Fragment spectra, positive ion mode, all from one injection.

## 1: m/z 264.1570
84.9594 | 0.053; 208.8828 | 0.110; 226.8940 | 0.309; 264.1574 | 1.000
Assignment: Ion formula C13H23NNaO3+; adduct and structure open. Another ion of the same compound would help confirm this. Elutes at 231 s.

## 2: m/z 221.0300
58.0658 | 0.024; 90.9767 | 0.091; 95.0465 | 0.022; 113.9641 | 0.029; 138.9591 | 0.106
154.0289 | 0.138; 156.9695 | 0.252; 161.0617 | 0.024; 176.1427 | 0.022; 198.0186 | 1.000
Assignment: Likely inorganic or metal-containing ion. Estimated probability 0.80. Elutes at 233 s.

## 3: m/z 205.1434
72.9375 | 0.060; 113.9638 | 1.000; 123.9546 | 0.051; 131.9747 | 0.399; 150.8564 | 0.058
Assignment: Likely inorganic or metal-containing ion. Estimated probability 0.80. Elutes at 249 s.

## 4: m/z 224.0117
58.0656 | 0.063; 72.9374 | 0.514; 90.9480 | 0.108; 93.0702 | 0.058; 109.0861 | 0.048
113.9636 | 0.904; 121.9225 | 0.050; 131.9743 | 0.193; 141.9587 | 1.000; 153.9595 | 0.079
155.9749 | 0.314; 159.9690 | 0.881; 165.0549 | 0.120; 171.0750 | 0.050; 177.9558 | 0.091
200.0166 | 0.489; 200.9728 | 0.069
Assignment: Likely inorganic or metal-containing ion. Estimated probability 0.80. Elutes at 251 s.

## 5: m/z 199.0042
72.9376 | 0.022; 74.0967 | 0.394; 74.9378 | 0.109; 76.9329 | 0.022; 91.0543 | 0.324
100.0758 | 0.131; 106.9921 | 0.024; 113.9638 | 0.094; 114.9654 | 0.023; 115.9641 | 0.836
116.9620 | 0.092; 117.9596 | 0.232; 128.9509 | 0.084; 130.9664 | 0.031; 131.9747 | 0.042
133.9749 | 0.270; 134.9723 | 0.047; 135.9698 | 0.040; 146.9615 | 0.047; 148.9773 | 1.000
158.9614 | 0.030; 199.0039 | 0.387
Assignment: Likely inorganic or metal-containing ion. Estimated probability 0.80. Elutes at 251 s.

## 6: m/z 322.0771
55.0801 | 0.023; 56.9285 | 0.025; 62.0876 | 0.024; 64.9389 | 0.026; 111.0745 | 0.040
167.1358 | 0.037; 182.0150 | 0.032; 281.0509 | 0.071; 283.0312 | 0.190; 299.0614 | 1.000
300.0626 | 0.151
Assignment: Likely siloxane background ion. Estimated probability 0.95. Elutes at 277 s.

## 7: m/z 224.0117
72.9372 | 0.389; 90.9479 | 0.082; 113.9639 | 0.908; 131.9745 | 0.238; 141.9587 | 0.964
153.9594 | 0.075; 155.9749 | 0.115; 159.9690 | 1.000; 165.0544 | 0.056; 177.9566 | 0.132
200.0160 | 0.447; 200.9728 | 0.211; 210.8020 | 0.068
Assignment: Likely inorganic or metal-containing ion. Estimated probability 0.80. Elutes at 281 s.

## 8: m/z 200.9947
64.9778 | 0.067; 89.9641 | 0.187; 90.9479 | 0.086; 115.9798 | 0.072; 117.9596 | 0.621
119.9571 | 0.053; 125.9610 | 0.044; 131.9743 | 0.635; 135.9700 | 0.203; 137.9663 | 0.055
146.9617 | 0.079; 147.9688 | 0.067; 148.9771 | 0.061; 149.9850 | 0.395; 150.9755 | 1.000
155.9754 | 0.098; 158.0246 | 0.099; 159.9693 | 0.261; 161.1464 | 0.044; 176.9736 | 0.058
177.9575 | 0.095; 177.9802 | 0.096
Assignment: Likely inorganic or metal-containing ion. Estimated probability 0.80. Elutes at 281 s.

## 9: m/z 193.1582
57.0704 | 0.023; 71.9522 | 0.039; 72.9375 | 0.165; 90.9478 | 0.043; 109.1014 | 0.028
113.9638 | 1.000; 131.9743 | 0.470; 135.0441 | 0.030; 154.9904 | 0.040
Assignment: Tentative composition C13H21O+. A better scan would help confirm this. Much of the strong signal is not assigned to this ion. Elutes at 288 s.

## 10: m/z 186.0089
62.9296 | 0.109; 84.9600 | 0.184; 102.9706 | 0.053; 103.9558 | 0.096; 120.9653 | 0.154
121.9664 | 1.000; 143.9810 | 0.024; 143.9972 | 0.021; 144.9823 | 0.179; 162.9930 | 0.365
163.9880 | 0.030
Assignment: Likely inorganic or metal-containing ion. Estimated probability 0.80. Elutes at 306 s.

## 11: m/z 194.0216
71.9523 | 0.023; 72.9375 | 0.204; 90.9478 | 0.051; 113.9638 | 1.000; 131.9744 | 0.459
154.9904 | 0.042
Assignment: Likely inorganic or metal-containing ion. Estimated probability 0.80. Elutes at 318 s.

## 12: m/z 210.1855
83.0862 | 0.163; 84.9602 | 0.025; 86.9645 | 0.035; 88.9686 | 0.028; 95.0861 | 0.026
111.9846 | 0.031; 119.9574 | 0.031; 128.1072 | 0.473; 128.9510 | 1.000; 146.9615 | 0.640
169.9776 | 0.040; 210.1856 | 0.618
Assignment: Likely inorganic or metal-containing ion. Estimated probability 0.80. Elutes at 333 s.

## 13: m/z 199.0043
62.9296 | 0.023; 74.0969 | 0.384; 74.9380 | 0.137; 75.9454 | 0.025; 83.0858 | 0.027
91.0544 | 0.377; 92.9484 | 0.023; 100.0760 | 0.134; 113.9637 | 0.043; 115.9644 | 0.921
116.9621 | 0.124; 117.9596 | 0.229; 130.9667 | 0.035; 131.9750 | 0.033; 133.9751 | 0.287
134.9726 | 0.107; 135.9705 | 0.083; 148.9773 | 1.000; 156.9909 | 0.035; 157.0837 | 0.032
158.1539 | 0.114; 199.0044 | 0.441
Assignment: Likely inorganic or metal-containing ion. Estimated probability 0.80. Elutes at 338 s.

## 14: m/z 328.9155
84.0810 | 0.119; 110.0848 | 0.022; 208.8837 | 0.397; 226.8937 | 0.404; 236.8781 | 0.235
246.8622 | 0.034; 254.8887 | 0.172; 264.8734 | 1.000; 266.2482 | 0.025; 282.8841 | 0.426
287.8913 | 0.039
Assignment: Likely inorganic or metal-containing ion. Estimated probability 0.80. Elutes at 339 s.

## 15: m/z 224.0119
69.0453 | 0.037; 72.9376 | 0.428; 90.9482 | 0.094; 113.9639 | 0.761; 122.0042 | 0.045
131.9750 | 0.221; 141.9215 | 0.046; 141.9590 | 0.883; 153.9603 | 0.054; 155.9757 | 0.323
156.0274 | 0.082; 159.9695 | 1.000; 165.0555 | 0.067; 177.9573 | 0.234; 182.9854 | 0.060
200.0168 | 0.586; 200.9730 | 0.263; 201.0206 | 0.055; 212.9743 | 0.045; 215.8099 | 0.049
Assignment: Likely inorganic or metal-containing ion. Estimated probability 0.80. Elutes at 347 s.

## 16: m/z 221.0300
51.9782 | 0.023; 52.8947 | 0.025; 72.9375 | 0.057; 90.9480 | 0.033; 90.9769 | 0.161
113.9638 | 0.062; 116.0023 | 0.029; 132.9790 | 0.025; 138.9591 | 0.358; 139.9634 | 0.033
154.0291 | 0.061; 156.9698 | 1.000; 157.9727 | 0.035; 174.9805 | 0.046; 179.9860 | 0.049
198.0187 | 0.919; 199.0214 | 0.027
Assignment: Likely inorganic or metal-containing ion. Estimated probability 0.80. Elutes at 373 s.

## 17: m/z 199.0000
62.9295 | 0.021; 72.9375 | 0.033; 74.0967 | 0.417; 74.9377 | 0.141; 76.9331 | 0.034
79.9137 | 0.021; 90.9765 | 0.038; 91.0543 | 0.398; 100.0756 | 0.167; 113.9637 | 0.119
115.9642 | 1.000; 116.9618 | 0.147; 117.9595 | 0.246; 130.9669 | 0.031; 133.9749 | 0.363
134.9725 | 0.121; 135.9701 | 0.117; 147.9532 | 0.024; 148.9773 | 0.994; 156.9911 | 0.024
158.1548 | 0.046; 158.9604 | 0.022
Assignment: Likely inorganic or metal-containing ion. Estimated probability 0.80. Elutes at 376 s.

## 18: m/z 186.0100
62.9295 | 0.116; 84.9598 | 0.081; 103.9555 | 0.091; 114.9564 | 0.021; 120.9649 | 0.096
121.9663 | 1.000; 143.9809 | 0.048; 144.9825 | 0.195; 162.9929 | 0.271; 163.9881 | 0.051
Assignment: Likely inorganic or metal-containing ion. Estimated probability 0.80. Elutes at 379 s.

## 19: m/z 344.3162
51.0647 | 0.068; 53.9967 | 0.070 C2NO+; 62.9413 | 0.061; 64.0929 | 0.069; 70.0654 | 0.110 C4H8N+
88.0759 | 1.000 C4H10NO+; 106.0866 | 0.181 C4H12NO2+; 110.1265 | 0.069; 133.0858 | 0.113; 173.1656 | 0.070
283.2627 | 0.374 C18H35O2+ (C2H7NO lost); 344.3146 | 0.082 precursor
Assignment: [M+H]+ of C20H41NO3; a weak lead is N,N-bis(2-hydroxyethyl)hexadecanamide, CCCCCCCCCCCCCCCC(=O)N(CCO)CCO or something close to it. Likely class: Fatty Acyls. Estimated probability 0.63. Elutes at 390 s.
Ranked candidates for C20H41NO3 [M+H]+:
N,N-bis(2-hydroxyethyl)hexadecanamide, CCCCCCCCCCCCCCCC(=O)N(CCO)CCO (63%)
2-(2-hydroxyethylamino)ethyl hexadecanoate, CCCCCCCCCCCCCCCC(=O)OCCNCCO (in silico) (4%)
not listed (33%)

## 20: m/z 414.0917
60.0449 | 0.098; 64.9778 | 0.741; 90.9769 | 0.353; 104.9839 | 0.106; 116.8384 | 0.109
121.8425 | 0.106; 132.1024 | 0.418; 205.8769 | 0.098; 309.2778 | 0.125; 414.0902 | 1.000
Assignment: No formula scored well. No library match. Elutes at 407 s.

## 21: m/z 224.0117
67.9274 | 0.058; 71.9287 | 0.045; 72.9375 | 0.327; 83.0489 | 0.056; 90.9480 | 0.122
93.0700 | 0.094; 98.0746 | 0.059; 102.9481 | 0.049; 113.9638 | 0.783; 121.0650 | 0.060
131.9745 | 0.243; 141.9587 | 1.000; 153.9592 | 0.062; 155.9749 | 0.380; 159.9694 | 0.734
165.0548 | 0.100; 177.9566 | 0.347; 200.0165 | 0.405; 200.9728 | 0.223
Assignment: Likely inorganic or metal-containing ion. Estimated probability 0.80. Elutes at 410 s.

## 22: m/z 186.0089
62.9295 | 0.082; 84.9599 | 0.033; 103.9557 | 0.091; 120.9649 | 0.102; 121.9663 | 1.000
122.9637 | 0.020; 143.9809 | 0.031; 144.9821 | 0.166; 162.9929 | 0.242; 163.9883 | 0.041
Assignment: Likely inorganic or metal-containing ion. Estimated probability 0.80. Elutes at 417 s.

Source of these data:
MS platform: Q Exactive
Preparation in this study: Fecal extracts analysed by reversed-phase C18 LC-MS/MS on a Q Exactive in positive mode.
Run type: standard
Data set: ONR Primary - Rat - fecal
MassIVE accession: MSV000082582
